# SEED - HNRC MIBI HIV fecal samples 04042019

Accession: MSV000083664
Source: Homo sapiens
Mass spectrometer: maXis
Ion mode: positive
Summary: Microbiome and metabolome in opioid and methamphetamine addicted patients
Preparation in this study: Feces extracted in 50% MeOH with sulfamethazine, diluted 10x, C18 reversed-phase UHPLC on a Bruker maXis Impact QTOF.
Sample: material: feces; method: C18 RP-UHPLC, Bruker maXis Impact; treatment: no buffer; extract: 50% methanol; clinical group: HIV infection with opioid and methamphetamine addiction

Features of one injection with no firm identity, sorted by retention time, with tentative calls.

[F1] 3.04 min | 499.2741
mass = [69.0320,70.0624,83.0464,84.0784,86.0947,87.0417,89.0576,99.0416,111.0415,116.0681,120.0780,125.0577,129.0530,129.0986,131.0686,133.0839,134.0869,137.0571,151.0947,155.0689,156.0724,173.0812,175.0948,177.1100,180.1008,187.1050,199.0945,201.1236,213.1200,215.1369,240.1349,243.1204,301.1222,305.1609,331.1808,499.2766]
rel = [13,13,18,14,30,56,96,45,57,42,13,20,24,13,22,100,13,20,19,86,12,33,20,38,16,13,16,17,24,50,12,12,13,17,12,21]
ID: By mass alone: 155.0689 C8H11O3+, 86.0947 C5H12N+. No confident formula. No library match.

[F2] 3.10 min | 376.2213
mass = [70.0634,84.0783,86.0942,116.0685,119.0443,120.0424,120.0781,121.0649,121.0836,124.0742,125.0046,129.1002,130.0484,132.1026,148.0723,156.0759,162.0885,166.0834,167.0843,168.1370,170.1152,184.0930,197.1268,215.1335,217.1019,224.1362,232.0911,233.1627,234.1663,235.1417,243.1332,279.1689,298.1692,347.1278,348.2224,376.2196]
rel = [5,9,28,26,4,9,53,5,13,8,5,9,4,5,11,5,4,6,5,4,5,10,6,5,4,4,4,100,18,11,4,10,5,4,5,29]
ion = ["C4H8N+","","","C5H10NO2+","C3H7N2O3+","C7H6NO+","","","","C7H10NO+","","C6H13N2O+","C5H8NO3+","","","C6H10N3O2+","","","C13H11+","C10H18NO+","C9H16NO2+","","C10H17N2O2+ (loss of C10H13NO2)","","","C11H18N3O2+ (loss of C9H12O2)","","C14H21N2O+ (loss of C6H9NO3)","","C13H19N2O2+ (loss of C7H11NO2)","","C18H21N3+•","","","C19H30N3O3+ (loss of CO)","precursor"]
ID: Ion C20H30N3O4+, likely [M+H]+ of C20H29N3O4; structure open.
Ranked candidates for C20H29N3O4 [M+H]+: Phe-Ile-Pro, CCC(C)C(NC(=O)C(N)Cc1ccccc1)C(=O)N1CCCC1C(=O)O (5%) | Leu-Phe-Pro, CC(C)CC(N)C(=O)NC(Cc1ccccc1)C(=O)N1CCCC1C(=O)O (4%) | Phe-Leu-Pro, CC(C)CC(NC(=O)C(N)Cc1ccccc1)C(=O)N1CCCC1C(=O)O (4%) | Ile-Phe-Pro, CCC(C)C(N)C(=O)NC(Cc1ccccc1)C(=O)N1CCCC1C(=O)O (4%) | other (83%)

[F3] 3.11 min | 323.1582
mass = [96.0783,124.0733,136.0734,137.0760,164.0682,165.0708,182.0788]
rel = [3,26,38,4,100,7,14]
ion = ["","C7H10NO+ (loss of C9H13NO4)","C8H10NO+ (loss of C8H13NO4)","","C9H10NO2+ (loss of C7H13NO3)","","C9H12NO3+ (loss of C7H11NO2)"]
ID: Tentative composition C16H23N2O5+.

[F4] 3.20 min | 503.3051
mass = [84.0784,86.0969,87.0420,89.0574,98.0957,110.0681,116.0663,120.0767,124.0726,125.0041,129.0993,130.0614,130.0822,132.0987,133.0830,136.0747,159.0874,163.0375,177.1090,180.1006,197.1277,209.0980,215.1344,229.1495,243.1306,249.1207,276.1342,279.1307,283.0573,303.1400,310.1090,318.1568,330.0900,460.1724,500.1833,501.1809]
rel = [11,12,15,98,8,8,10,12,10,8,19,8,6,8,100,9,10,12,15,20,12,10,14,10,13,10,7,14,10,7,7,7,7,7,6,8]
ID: By mass alone: 136.0747 C8H10NO+, 98.0957 C6H12N+. No confident formula. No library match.

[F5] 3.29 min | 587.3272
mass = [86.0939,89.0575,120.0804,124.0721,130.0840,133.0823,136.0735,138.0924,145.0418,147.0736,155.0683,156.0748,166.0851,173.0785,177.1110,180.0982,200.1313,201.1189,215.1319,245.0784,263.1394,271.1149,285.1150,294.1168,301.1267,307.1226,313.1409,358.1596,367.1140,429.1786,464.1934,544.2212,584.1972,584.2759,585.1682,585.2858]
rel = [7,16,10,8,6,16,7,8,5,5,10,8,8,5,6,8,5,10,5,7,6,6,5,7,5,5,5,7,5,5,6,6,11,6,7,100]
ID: By mass alone: 166.0851 C9H12NO2+, 156.0748 C6H10N3O2+. No confident formula. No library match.

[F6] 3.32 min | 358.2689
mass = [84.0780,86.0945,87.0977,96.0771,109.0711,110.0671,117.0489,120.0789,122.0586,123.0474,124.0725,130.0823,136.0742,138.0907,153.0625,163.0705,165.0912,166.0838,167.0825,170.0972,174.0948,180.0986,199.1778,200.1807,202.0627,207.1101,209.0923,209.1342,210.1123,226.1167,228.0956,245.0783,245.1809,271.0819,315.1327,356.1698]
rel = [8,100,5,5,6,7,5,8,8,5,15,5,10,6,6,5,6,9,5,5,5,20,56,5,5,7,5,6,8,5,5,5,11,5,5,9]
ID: Ion formula C18H36N3O4+; adduct and structure open. A better scan would help confirm this.

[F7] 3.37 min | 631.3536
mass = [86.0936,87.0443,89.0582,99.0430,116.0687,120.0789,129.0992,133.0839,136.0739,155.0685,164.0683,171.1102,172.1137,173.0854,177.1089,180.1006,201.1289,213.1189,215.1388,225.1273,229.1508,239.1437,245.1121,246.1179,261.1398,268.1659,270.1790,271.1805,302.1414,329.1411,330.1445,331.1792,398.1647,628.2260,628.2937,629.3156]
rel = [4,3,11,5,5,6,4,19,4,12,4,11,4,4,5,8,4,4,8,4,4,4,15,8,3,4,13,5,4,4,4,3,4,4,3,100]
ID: Tentative composition C28H55O15+. A better scan would help confirm this. Much of the strong signal is not assigned to this ion.

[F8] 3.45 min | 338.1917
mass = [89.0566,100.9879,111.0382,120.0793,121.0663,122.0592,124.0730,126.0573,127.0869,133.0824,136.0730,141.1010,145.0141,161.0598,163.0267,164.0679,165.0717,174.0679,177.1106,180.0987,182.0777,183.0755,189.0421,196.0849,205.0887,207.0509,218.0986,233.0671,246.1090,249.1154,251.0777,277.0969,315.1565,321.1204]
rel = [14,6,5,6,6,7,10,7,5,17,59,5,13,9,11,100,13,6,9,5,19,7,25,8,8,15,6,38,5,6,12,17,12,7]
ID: By mass alone: 141.1010 C7H13N2O+, 122.0592 C7H8NO+, 120.0793 C8H10N+. No confident formula. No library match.

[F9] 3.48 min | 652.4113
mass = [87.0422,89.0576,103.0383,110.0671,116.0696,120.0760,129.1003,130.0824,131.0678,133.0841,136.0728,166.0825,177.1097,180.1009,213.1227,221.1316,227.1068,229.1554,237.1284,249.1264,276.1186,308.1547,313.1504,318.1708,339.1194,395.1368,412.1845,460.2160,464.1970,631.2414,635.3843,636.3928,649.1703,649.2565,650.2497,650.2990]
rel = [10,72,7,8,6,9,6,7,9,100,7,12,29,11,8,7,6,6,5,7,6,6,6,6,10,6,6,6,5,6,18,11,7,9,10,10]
ion = ["C4H7O2+","","C4H7O3+","","","","","","","C6H13O3+ (piece *CCOCCOCCO)","","","C8H17O4+ (piece *CCOCCOCCOCCO)","C10H14NO2+","","","","C16H21O+","","","C15H18NO4+","","","","","C12H27O14+","","","","","","","","","",""]
ID: Likely HO-PEG14-OH, OCCOCCOCCOCCOCCOCCOCCOCCOCCOCCOCCOCCOCCOCCO (C28H58O15, [M+NH4]+).
Ranked candidates for C28H58O15 [M+NH4]+: HO-PEG14-OH, OCCOCCOCCOCCOCCOCCOCCOCCOCCOCCOCCOCCOCCOCCO (78%) | other (22%)

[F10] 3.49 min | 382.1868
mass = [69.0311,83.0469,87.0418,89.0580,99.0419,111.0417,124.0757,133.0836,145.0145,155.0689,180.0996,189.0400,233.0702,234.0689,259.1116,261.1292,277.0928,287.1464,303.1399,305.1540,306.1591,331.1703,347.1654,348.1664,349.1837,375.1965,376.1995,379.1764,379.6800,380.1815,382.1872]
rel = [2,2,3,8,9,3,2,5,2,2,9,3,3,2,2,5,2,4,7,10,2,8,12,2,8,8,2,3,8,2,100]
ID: By mass alone: 155.0689 C8H11O3+, 89.0580 C4H9O2+. No confident formula. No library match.

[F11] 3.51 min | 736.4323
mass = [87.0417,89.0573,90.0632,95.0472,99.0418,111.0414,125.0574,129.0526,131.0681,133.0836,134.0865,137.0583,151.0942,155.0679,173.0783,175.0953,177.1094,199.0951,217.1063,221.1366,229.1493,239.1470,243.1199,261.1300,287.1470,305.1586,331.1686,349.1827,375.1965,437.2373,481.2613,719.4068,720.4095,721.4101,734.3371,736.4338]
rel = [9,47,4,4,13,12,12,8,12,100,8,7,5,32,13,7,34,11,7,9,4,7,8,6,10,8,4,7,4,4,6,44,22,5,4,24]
ion = ["","","","C6H7O+","","","C7H9O2+","C6H9O3+","C6H11O3+","C6H13O3+","","C8H9O2+","C6H15O4+","C8H11O3+","C8H13O4+","C8H15O4+","C8H17O4+","C10H15O4+","","C10H21O5+","","C10H23O6+","C12H19O5+","C12H21O6+","C14H23O6+","","","C16H29O8+","C18H31O8+","","","","","","",""]
ID: Tentative composition C32H66NO17+.

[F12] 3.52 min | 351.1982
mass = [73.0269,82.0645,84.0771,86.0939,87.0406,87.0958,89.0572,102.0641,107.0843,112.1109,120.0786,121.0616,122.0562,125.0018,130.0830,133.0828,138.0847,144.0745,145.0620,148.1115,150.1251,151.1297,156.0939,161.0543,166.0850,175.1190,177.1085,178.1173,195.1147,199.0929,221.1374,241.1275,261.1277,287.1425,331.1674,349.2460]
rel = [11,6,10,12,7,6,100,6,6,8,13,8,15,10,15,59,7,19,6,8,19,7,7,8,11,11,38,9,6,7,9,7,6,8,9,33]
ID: By mass alone: 166.0850 C9H12NO2+, 144.0745 C5H10N3O2+, 120.0786 C8H10N+, 112.1109 C7H14N+, 107.0843 C8H11+, 82.0645 C5H8N+, 73.0269 C3H5O2+. No confident formula. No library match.

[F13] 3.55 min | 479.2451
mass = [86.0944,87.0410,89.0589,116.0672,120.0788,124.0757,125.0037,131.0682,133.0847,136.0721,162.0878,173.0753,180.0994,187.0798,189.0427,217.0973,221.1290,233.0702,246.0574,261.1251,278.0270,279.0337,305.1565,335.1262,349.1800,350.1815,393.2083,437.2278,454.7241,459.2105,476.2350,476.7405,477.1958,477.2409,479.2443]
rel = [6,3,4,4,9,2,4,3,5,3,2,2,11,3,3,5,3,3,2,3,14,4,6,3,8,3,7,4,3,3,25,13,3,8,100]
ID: By mass alone: 133.0847 C6H13O3+, 120.0788 C8H10N+, 89.0589 C4H9O2+. No confident formula. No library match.

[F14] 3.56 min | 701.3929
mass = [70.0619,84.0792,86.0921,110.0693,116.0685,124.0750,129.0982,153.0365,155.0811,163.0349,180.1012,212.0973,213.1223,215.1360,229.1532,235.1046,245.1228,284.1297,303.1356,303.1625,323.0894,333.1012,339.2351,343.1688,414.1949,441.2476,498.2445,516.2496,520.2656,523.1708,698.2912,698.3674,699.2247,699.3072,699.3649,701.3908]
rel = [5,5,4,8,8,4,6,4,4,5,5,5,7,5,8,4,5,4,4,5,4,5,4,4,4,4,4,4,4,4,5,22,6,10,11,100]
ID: By mass alone: 124.0750 C7H10NO+, 116.0685 C5H10NO2+, 110.0693 C5H8N3+, 84.0792 C5H10N+. No confident formula. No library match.

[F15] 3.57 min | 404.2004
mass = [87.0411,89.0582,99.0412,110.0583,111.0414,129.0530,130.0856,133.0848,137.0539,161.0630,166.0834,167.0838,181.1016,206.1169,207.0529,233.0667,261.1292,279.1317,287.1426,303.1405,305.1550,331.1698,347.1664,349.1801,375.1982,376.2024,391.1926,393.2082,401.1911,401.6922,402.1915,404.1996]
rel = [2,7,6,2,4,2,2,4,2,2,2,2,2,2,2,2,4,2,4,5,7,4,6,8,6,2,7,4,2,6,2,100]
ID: By mass alone: 133.0848 C6H13O3+, 130.0856 C6H12NO2+, 89.0582 C4H9O2+. No confident formula. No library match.

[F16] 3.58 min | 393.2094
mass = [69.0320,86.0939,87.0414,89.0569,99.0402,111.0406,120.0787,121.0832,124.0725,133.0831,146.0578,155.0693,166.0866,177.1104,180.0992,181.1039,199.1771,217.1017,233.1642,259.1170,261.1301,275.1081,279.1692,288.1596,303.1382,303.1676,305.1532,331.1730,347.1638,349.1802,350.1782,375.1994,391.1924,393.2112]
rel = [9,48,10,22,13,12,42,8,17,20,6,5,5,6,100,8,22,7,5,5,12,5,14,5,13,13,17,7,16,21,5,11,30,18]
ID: By mass alone: 155.0693 C8H11O3+, 120.0787 C8H10N+. No confident formula. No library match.
